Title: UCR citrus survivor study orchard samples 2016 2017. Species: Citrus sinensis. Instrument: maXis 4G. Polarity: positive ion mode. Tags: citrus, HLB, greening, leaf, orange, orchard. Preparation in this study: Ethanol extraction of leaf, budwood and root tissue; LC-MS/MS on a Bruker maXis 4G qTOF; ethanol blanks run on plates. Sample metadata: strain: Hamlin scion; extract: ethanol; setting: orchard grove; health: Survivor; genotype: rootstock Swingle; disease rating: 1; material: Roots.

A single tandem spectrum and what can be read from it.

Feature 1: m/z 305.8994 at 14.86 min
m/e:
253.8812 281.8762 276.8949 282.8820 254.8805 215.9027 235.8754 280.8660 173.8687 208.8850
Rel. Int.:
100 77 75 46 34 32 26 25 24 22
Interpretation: Reads as inorganic or metal-containing ion.
